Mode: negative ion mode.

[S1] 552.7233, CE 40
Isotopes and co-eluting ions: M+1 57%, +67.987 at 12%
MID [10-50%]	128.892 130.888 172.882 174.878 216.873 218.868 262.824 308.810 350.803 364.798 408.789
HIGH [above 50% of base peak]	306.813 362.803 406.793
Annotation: Reads as inorganic or metal-containing ion. Retention time: 0.6 min.

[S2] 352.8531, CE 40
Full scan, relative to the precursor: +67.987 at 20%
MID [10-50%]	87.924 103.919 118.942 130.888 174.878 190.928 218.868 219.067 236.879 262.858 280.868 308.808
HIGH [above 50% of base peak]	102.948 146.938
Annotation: Reads as inorganic or metal-containing ion. Retention time: 0.6 min.

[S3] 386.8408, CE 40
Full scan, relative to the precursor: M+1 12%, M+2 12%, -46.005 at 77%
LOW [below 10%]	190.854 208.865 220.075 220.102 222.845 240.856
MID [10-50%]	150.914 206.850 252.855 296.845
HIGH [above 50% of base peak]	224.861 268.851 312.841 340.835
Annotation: Reads as inorganic or metal-containing ion. Retention time: 0.6 min.

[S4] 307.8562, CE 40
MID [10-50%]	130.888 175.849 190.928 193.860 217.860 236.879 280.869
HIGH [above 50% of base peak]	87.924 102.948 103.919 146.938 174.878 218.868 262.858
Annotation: Reads as inorganic or metal-containing ion. Retention time: 0.6 min.

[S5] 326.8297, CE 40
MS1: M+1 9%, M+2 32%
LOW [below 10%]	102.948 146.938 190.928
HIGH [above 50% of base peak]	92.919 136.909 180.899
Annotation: Reads as inorganic or metal-containing ion. Retention time: 0.6 min.

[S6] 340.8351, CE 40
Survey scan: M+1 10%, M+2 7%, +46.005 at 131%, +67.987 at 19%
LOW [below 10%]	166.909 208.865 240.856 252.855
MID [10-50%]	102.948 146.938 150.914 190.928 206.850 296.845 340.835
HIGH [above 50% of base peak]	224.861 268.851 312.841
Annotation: Reads as inorganic or metal-containing ion. Retention time: 0.6 min.

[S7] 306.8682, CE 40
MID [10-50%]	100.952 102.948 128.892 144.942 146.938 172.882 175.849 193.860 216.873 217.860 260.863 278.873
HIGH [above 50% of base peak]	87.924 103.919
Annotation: Reads as inorganic or metal-containing ion. Retention time: 0.6 min.

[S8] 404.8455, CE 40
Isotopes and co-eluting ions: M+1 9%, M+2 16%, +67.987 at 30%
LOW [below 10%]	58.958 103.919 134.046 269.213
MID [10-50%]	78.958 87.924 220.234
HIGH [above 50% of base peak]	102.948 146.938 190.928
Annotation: Reads as inorganic or metal-containing ion. Retention time: 0.6 min.

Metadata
Source: Edwardsiella tarda
Acquired on: Agilent 6470A
Strain: ATCC 15947
Medium: M9 minimal medium
Treatment: exogenous L-arginine
Material: Bacterial cells
Time: 5 h
This injection: sample source: Wild-type
Dataset: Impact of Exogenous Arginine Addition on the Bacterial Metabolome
